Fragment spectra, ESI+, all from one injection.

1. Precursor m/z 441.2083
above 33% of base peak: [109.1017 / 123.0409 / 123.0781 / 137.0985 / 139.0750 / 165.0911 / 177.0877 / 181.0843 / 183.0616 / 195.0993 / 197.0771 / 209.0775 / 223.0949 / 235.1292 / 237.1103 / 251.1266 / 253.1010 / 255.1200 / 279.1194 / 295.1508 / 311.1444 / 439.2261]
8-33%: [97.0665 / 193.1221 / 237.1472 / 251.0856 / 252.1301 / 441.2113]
Best ion formula, uncertain: C20H34NaO9+. This scan alone may not settle the call. (p = 0.76). RT 477 s.
Fragment ions: 109.1017 C8H13+ | 139.0750 C8H11O2+ | 165.0911 C10H13O2+ | 177.0877 C9H14NaO2+ | 181.0843 C8H14NaO3+ | 183.0616 C7H12NaO4+ | 193.1221 C12H17O2+ | 195.0993 C9H16NaO3+ | 235.1292 C12H20NaO3+ | 251.1266 C14H19O4+ | 255.1200 C11H20NaO5+ | 279.1194 C13H20NaO5+ | 295.1508 C14H24NaO5+ | 441.2113 precursor

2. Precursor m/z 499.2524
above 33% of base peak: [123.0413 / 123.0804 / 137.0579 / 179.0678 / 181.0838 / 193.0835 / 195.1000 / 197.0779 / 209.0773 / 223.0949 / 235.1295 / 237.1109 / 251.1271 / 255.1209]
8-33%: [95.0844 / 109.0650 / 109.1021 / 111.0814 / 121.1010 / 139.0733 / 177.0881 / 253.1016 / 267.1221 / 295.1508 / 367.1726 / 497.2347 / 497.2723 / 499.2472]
Best ion formula, uncertain: C23H40NaO10+. (p = 0.56). RT 603 s.
Fragment ions: 109.0650 C7H9O+ | 121.1010 C9H13+ | 137.0579 C6H10NaO2+ | 139.0733 C6H12NaO2+ | 177.0881 C9H14NaO2+ | 179.0678 C8H12NaO3+ | 181.0838 C8H14NaO3+ | 193.0835 C9H14NaO3+ | 197.0779 C8H14NaO4+ | 235.1295 C12H20NaO3+ | 251.1271 C14H19O4+ | 253.1016 C20H13+ | 255.1209 C11H20NaO5+ | 267.1221 C14H19O5+ | 295.1508 C14H24NaO5+ | 367.1726 C17H28NaO7+ | 499.2472 precursor

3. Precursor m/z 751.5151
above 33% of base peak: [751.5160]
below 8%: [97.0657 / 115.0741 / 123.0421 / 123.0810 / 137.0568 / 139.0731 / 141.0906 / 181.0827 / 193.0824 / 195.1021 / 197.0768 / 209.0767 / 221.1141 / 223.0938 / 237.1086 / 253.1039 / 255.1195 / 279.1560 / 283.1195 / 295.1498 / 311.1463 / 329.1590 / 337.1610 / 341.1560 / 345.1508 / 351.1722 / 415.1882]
Best ion formula, uncertain: C37H76NaO13+. Another ion of the same compound would help confirm this. (p = 0.54). RT 457 s.
Fragment ions: 139.0731 C6H12NaO2+ | 141.0906 C8H13O2+ | 195.1021 C11H15O3+ | 329.1590 C16H25O7+ | 751.5160 precursor

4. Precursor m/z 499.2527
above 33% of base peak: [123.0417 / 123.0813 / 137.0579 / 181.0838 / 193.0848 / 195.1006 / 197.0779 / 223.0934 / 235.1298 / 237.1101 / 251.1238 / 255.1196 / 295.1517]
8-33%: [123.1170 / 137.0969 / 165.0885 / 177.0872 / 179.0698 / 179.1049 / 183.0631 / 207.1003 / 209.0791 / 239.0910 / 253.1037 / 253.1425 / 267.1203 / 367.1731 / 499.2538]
Fragments with one fitting formula: 123.1170 C9H15+. RT 573 s.

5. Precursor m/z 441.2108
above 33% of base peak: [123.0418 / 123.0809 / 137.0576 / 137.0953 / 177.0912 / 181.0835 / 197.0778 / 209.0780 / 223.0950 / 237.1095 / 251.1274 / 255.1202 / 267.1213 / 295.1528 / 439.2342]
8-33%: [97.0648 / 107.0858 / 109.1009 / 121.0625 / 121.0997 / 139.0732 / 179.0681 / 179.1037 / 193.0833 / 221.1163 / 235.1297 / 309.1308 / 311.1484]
C20H34NaO9+; most likely C20H34O9 as [M+Na]+. No structure assigned. This scan alone may not settle the call. (p = 0.73). RT 600 s.
Fragment ions: 97.0648 C6H9O+ | 107.0858 C8H11+ | 109.1009 C8H13+ | 121.0625 C6H10NaO+ | 137.0576 C6H10NaO2+ | 137.0953 C9H13O+ | 139.0732 C6H12NaO2+ | 177.0912 C11H13O2+ | 179.0681 C8H12NaO3+ | 179.1037 C9H16NaO2+ | 181.0835 C8H14NaO3+ | 193.0833 C9H14NaO3+ | 197.0778 C8H14NaO4+ | 221.1163 C13H17O3+ | 235.1297 C12H20NaO3+ | 251.1274 C14H19O4+ | 255.1202 C11H20NaO5+ | 267.1213 C14H19O5+ | 295.1528 C16H23O5+ | 309.1308 C14H22NaO6+ | 311.1484 C16H23O6+

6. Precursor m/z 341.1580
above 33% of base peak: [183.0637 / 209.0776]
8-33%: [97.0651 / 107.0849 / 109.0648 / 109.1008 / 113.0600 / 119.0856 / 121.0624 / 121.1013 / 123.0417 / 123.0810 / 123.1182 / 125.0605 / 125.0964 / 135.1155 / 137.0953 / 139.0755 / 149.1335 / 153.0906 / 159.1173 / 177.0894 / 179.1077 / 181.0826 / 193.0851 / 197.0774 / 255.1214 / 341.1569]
C15H26NaO7+; most likely C15H26O7 as [M+Na]+. No structure assigned. This scan alone may not settle the call. (p = 0.79). RT 595 s.
Fragment ions: 97.0651 C6H9O+ | 107.0849 C8H11+ | 109.0648 C7H9O+ | 109.1008 C8H13+ | 113.0600 C6H9O2+ | 119.0856 C9H11+ | 121.0624 C6H10NaO+ | 121.1013 C9H13+ | 125.0605 C7H9O2+ | 125.0964 C8H13O+ | 137.0953 C9H13O+ | 139.0755 C8H11O2+ | 153.0906 C9H13O2+ | 159.1173 C12H15+ | 177.0894 C9H14NaO2+ | 181.0826 C8H14NaO3+ | 197.0774 C8H14NaO4+ | 255.1214 C13H19O5+ (loss of C2H7NaO2) | 341.1569 precursor

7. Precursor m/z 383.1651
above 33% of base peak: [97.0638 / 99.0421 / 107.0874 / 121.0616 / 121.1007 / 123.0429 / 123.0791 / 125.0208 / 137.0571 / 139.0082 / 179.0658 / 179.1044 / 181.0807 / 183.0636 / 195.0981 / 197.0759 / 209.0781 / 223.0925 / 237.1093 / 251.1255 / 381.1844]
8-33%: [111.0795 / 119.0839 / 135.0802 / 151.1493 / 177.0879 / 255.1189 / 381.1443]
Fragments with one fitting formula: 135.0802 C9H11O+, 121.1007 C9H13+. RT 439 s.

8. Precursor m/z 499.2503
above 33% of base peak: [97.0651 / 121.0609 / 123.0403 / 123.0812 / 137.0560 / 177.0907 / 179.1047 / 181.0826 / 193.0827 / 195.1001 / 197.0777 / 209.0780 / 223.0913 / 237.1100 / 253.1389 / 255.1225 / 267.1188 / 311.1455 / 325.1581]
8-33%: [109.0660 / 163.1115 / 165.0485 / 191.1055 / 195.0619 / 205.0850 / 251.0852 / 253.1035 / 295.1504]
Fragments with one fitting formula: 163.1115 C11H15O+, 97.0651 C6H9O+. RT 474 s.

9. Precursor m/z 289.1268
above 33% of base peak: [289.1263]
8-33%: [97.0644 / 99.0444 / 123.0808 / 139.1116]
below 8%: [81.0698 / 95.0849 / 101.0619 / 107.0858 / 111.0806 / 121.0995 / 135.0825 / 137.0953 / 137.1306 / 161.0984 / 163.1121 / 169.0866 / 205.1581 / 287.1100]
Tentatively 8-Methoxymethyl-3-isobutyl-1-methylxanthine, COCc1nc2c(=O)n(C)c(=O)n(CC(C)C)c2[nH]1 (C12H18N4O3, [M+Na]+). (p = 0.60). RT 573 s.
Fragment ions: 81.0698 C6H9+ | 95.0849 C7H11+ | 97.0644 C6H9O+ | 99.0444 C5H7O2+ | 107.0858 C8H11+ | 111.0806 C7H11O+ | 137.0953 C9H13O+ | 139.1116 C9H15O+ | 169.0866 C9H13O3+ | 289.1263 precursor

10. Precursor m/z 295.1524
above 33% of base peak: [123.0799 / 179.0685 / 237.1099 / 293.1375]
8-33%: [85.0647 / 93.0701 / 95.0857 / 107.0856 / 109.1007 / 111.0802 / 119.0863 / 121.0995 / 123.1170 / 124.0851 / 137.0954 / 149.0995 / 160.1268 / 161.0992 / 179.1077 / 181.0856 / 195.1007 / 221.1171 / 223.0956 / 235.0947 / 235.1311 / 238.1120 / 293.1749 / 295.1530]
Best ion formula, uncertain: C14H24NaO5+. This scan alone may not settle the call. (p = 0.69). RT 590 s.
Fragment ions: 85.0647 C5H9O+ | 93.0701 C7H9+ | 95.0857 C7H11+ | 107.0856 C8H11+ | 109.1007 C8H13+ | 111.0802 C7H11O+ | 119.0863 C9H11+ | 123.1170 C9H15+ | 137.0954 C9H13O+ | 179.0685 C8H12NaO3+ | 181.0856 C10H13O3+ | 195.1007 C11H15O3+ | 221.1171 C13H17O3+ (loss of CH7NaO2) | 235.0947 C11H16NaO4+ (loss of C3H8O) | 235.1311 C12H20NaO3+ (loss of C2H4O2) | 295.1530 precursor

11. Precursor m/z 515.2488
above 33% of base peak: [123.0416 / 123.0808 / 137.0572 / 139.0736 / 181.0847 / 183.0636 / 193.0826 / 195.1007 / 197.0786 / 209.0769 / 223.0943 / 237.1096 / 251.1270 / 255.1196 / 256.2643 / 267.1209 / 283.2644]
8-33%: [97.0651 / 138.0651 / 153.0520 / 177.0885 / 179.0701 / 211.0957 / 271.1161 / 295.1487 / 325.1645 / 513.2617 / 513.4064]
Fragments with one fitting formula: 97.0651 C6H9O+. RT 593 s.

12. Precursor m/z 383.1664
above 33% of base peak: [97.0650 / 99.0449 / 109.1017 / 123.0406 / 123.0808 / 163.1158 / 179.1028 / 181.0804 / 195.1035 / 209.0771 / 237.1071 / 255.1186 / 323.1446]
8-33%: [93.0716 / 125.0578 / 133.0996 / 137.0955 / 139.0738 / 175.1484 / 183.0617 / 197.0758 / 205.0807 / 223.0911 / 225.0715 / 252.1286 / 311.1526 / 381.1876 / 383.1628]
Neutral losses: C2H4O2 to 323.1446. Fragments with one fitting formula: 109.1017 C8H13+, 97.0650 C6H9O+. RT 449 s.

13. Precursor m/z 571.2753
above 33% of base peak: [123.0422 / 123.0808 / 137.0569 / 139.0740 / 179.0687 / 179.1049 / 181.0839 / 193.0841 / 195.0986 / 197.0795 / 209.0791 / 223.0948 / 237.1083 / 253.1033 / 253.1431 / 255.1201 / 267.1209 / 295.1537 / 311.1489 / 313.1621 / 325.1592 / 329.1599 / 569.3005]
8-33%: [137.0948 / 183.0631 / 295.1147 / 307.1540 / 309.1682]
Unassigned. RT 594 s.

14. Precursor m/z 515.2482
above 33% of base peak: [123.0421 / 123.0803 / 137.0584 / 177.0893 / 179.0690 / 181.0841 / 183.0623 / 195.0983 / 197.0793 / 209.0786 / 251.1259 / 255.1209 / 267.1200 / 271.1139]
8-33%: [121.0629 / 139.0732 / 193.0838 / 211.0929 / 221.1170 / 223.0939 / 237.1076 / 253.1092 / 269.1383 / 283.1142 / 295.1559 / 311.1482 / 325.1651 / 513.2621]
Best ion formula, uncertain: C21H35N6O9+. This spectrum alone may not be enough to confirm it. (p = 0.72). RT 592 s.
Fragment ions: 121.0629 C6H7N3+• | 137.0584 C6H7N3O+• | 177.0893 C9H11N3O+• | 179.0690 C8H9N3O2+• | 181.0841 C8H11N3O2+• | 193.0838 C7H9N6O+ | 197.0793 C8H11N3O3+• | 221.1170 C13H17O3+ | 223.0939 C8H11N6O2+ | 267.1200 C10H15N6O3+ | 311.1482 C16H23O6+

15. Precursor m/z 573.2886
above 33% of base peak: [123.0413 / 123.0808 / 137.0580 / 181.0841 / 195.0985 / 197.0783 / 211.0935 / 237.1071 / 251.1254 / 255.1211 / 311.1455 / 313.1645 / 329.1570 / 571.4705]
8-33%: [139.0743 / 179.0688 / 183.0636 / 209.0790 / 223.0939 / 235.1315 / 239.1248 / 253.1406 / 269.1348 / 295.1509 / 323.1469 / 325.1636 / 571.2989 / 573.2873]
Unassigned. RT 587 s.

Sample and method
Organism: Homo sapiens
MS platform: maXis
Preparation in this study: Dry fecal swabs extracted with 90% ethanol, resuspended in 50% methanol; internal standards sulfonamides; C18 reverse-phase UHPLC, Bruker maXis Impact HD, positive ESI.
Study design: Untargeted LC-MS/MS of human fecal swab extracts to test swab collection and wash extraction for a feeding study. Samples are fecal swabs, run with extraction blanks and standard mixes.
Method: C18 RP-UHPLC, positive ESI, Bruker maXis Impact HD
Material: feces (swab extract)
Extract: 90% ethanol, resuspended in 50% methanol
Study: feeding study
